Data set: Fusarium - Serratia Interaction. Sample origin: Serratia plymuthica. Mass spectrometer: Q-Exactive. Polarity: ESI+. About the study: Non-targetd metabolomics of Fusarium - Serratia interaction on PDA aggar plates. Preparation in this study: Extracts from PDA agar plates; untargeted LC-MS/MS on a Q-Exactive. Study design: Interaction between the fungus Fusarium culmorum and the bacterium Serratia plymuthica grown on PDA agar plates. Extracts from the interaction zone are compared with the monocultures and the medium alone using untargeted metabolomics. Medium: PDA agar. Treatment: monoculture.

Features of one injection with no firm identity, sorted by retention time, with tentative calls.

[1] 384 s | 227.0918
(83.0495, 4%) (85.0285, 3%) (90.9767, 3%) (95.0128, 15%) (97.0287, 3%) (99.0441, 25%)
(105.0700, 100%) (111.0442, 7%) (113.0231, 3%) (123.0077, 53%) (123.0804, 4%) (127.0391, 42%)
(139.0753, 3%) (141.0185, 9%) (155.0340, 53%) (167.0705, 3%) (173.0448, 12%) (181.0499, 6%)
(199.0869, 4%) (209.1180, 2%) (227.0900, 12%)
Likely formula C11H14O5 ([M+H]+, ion C11H15O5+).
Peaks:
- 227.0900 C11H15O5+ precursor
- 181.0499 C9H9O4+ loss of C2H6O
- 173.0448 C7H9O5+ loss of C4H6
- 155.0340 C7H7O4+ loss of C4H8O
- 141.0185 C6H5O4+ loss of C5H10O
- 127.0391 C6H7O3+
- 111.0442 C6H7O2+
- 105.0700 C8H9+
- 99.0441 C5H7O2+
- 95.0128 C5H3O2+
- 83.0495 C5H7O+

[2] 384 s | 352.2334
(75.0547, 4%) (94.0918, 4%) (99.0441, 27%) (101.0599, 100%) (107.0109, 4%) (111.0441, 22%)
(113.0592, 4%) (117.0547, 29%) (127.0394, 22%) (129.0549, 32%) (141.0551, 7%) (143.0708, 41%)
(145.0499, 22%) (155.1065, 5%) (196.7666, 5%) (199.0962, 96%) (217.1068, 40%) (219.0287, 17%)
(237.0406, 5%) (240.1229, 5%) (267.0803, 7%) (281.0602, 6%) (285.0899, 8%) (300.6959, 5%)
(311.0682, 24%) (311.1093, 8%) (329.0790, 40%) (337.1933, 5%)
Formula candidates: C16H34NO7+ 0.20. Low-mass fragments fit 143.0708 C7H11O3+, 141.0551 C7H9O3+, 129.0549 C6H9O3+, 127.0394 C6H7O3+, 117.0547 C5H9O3+, 111.0441 C6H7O2+, 101.0599 C5H9O2+, 99.0441 C5H7O2+.

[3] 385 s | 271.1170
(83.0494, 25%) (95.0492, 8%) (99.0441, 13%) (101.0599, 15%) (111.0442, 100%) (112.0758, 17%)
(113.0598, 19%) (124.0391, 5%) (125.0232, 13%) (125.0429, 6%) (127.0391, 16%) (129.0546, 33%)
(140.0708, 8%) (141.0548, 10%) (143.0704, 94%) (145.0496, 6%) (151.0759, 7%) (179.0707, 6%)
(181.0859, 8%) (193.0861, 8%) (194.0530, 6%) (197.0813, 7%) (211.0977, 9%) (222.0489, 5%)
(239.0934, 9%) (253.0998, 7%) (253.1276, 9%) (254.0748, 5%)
Low-mass fragments fit 151.0759 C9H11O2+, 143.0704 C7H11O3+, 141.0548 C7H9O3+, 140.0708 C7H10NO2+, 127.0391 C6H7O3+, 113.0598 C6H9O2+, 112.0758 C6H10NO+, 111.0442 C6H7O2+, 101.0599 C5H9O2+, 99.0441 C5H7O2+, 95.0492 C6H7O+, 83.0494 C5H7O+.

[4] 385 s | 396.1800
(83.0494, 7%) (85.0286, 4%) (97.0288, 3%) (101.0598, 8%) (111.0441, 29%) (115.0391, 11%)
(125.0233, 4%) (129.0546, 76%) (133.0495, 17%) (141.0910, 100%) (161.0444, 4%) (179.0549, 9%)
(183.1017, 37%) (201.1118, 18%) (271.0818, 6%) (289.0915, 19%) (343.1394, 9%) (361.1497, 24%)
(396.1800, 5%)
Formula candidates: C16H31NO8P+ 0.08. Low-mass fragments fit 141.0910 C8H13O2+, 129.0546 C6H9O3+, 115.0391 C5H7O3+, 111.0441 C6H7O2+, 101.0598 C5H9O2+, 83.0494 C5H7O+.

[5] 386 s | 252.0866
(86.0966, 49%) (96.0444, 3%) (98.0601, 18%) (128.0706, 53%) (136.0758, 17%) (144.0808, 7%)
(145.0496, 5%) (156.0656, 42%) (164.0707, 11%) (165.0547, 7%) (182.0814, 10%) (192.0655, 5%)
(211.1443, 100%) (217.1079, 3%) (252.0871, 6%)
Ion formula probably C12H14NO5+. Class: Carboxylic acids and derivatives.
Peaks:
- 252.0871 C12H14NO5+ precursor
- 192.0655 C10H10NO3+ loss of C2H4O2
- 182.0814 C9H12NO3+ loss of C3H2O2
- 165.0547 C9H9O3+ loss of C3H5NO2
- 164.0707 C9H10NO2+ loss of C3H4O3
- 156.0656 C7H10NO3+ loss of C5H4O2
- 145.0496 C6H9O4+
- 144.0808 C10H10N+
- 136.0758 C8H10NO+
- 128.0706 C6H10NO2+
- 98.0601 C5H8NO+

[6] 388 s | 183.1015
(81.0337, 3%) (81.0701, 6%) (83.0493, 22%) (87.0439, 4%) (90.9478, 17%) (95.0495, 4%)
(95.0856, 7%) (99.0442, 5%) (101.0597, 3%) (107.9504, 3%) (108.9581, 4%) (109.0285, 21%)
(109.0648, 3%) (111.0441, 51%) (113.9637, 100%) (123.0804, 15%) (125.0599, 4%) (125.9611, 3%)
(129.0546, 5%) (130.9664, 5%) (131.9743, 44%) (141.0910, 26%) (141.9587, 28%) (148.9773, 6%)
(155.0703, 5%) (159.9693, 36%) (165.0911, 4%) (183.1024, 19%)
Ion formula probably C10H15O3+. Some main peaks are unassigned, so the spectrum may be mixed.

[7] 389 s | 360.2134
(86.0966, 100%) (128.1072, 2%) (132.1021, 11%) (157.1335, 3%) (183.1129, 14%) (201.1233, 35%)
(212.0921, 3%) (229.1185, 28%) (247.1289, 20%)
[M+H]+ of C16H29N3O6; a weak lead is Leu-Asp-Ile, CCC(C)C(NC(=O)C(CC(=O)O)NC(=O)C(N)CC(C)C)C(=O)O or something close to it.
Peaks:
- 247.1289 C10H19N2O5+
- 229.1185 C10H17N2O4+
- 201.1233 C9H17N2O3+
- 183.1129 C9H15N2O2+
- 132.1021 C6H14NO2+
- 86.0966 C5H12N+
Possible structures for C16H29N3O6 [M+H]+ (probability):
- Ile-Asp-Ile, CCC(C)C(N)C(=O)NC(CC(=O)O)C(=O)NC(C(=O)O)C(C)CC, p=0.13
- Leu-Asp-Ile, CCC(C)C(NC(=O)C(CC(=O)O)NC(=O)C(N)CC(C)C)C(=O)O, p=0.08
- Ile-Asp-Leu, CCC(C)C(N)C(=O)NC(CC(=O)O)C(=O)NC(CC(C)C)C(=O)O, p=0.06
- Leu-Asp-Leu, CC(C)CC(N)C(=O)NC(CC(=O)O)C(=O)NC(CC(C)C)C(=O)O, p=0.06
- something else, p=0.67

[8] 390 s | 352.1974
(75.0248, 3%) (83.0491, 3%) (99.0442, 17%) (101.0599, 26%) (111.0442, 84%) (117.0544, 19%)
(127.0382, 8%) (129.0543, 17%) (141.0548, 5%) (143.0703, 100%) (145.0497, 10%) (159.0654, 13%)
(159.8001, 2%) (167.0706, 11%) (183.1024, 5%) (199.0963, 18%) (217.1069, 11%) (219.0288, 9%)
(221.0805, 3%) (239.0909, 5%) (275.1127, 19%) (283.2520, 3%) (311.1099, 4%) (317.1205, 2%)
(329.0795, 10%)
Ion formula probably C15H30NO8+.
Peaks:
- 275.1127 C12H19O7+ loss of C3H11NO
- 239.0909 C12H15O5+
- 217.1069 C10H17O5+
- 183.1024 C10H15O3+
- 167.0706 C9H11O3+
- 159.0654 C7H11O4+
- 145.0497 C6H9O4+
- 143.0703 C7H11O3+
- 141.0548 C7H9O3+
- 129.0543 C6H9O3+
- 127.0382 C6H7O3+
- 117.0544 C5H9O3+
- 111.0442 C6H7O2+
- 101.0599 C5H9O2+
- 99.0442 C5H7O2+

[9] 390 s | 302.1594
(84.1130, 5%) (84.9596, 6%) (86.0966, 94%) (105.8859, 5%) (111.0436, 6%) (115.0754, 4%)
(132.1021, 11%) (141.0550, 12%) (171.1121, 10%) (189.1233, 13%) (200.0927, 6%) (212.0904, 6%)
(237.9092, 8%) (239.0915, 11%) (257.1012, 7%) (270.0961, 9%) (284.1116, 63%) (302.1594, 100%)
Low-mass fragments fit 141.0550 C7H9O3+, 132.1021 C6H14NO2+, 86.0966 C5H12N+. Possible markers: 86.0966 (leucine or isoleucine immonium).

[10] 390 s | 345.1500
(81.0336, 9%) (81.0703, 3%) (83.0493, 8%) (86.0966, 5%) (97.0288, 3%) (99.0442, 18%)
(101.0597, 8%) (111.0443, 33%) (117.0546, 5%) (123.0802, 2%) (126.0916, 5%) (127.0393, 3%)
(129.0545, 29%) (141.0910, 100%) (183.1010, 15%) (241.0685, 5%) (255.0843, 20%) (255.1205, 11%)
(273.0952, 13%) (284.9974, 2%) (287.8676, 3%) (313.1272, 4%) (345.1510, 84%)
Low-mass fragments fit 141.0910 C8H13O2+, 111.0443 C6H7O2+, 101.0597 C5H9O2+, 99.0442 C5H7O2+, 83.0493 C5H7O+, 81.0336 C5H5O+.

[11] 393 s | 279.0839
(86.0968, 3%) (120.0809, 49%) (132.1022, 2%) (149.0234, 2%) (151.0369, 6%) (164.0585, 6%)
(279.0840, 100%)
Low-mass fragments fit 120.0809 C8H10N+, 86.0968 C5H12N+. Possible markers: 120.0809 (phenylalanine immonium).

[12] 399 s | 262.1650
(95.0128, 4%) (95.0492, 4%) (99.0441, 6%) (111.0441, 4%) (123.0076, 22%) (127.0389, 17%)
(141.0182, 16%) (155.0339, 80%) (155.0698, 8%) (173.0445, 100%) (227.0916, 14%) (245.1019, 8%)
Low-mass fragments fit 99.0441 C5H7O2+.

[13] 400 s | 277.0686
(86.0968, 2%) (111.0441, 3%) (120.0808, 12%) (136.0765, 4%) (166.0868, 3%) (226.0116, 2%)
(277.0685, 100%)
Formula candidates: C9H14ClN4O4+ 0.09. Low-mass fragments fit 111.0441 C6H7O2+, 86.0968 C5H12N+. Possible markers: 86.0968 (leucine or isoleucine immonium).

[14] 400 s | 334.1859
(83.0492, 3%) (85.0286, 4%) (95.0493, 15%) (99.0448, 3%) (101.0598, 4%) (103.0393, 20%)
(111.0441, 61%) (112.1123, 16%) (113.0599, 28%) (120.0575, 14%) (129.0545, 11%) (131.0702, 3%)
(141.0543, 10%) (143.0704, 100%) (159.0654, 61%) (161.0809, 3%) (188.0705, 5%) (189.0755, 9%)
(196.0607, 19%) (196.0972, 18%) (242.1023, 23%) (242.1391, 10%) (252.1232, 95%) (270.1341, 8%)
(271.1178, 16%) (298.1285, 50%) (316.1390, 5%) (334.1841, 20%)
Formula candidates: C15H28NO7+ 0.46. Low-mass fragments fit 143.0704 C7H11O3+, 113.0599 C6H9O2+, 112.1123 C7H14N+, 111.0441 C6H7O2+, 103.0393 C4H7O3+, 95.0493 C6H7O+.

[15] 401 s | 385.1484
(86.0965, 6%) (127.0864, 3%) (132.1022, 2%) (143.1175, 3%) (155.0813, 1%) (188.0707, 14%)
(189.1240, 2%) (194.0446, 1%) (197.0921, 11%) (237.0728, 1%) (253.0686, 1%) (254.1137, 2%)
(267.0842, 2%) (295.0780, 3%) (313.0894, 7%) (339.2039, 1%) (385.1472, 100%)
Low-mass fragments fit 132.1022 C6H14NO2+, 86.0965 C5H12N+. Possible markers: 86.0965 (leucine or isoleucine immonium).
